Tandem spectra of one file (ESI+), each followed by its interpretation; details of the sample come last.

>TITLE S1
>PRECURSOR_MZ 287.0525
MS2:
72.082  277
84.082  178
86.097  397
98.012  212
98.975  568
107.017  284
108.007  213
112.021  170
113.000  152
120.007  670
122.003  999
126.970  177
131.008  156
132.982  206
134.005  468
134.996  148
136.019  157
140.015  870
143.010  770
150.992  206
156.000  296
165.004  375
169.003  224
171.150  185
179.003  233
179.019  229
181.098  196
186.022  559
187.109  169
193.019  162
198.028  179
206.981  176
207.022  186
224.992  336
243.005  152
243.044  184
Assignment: No confident match or formula. Retention time: 28 s.

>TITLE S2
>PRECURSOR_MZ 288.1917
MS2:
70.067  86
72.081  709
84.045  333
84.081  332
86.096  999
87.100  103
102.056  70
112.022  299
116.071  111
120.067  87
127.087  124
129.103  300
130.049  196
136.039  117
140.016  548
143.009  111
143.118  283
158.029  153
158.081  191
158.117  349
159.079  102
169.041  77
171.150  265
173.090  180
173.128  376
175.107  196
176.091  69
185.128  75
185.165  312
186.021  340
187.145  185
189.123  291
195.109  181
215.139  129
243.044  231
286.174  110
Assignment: Small ions: 173.128 C8H17N2O2+, 158.081 C7H12NO3+, 143.118 C7H15N2O+, 116.071 C5H10NO2+, 86.096 C5H12N+, 84.081 C5H10N+, 84.045 C4H6NO+. Retention time: 33 s.

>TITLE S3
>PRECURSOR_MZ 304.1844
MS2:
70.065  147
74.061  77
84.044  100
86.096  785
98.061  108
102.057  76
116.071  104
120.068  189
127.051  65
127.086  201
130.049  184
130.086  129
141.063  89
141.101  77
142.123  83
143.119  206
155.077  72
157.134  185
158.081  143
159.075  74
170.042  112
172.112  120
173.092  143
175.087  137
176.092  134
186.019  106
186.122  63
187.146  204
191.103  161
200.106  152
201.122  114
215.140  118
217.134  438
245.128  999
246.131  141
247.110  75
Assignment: Small ions: 172.112 C12H14N+, 86.096 C5H12N+, 84.044 C4H6NO+, 70.065 C4H8N+. Retention time: 34 s.

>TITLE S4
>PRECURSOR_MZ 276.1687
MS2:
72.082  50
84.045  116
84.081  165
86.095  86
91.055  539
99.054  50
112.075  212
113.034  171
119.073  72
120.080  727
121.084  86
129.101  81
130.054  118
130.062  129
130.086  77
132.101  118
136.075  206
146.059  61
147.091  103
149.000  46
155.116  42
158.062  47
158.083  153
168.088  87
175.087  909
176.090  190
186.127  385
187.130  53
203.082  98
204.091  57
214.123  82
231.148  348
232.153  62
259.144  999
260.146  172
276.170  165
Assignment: Losses from the precursor: CH3NO to 231.148. Small ions: 147.091 C9H11N2+, 130.086 C6H12NO2+, 120.080 C8H10N+, 113.034 C4H5N2O2+, 112.075 C6H10NO+, 91.055 C7H7+, 84.081 C5H10N+, 84.045 C4H6NO+. Retention time: 39 s.

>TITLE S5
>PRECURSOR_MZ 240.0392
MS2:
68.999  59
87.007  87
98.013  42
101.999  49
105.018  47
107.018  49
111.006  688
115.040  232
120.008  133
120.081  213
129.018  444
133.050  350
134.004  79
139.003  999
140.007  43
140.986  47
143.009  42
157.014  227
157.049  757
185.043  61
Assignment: Small ions: 133.050 C5H9O4+, 87.007 C3H3O3+. Retention time: 47 s.

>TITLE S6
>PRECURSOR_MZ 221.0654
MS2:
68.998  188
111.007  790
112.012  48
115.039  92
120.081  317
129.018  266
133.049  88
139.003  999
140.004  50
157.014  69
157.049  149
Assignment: Losses from the precursor: CH2O2 + H2O to 157.049. Small ions: 115.039 C5H7O3+. Retention time: 55 s.

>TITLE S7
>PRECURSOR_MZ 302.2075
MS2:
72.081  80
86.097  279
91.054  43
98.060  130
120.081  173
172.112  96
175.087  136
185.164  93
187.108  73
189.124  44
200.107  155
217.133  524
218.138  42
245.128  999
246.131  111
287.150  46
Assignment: Tentative composition C14H28N3O4+. Some main peaks are unassigned, so the spectrum may be mixed. Retention time: 55 s.

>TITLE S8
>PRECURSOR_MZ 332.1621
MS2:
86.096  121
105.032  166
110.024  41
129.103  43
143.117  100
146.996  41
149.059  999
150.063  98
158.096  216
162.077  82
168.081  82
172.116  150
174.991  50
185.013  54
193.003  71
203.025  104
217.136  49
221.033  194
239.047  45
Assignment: Small ions: 158.096 C11H12N+, 86.096 C5H12N+. Formula candidates: C15H27NO5P+ (46% of fragment height). Retention time: 87 s.

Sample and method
Source given for the study: food metagenome
MS platform: maXis
Study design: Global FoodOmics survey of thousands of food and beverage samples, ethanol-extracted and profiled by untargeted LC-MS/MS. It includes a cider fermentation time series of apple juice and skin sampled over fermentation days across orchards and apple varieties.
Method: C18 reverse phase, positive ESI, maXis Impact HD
Material: beverage
Extract: ethanol-water
Title: GFOP - Food - Plate1-26;28
Repository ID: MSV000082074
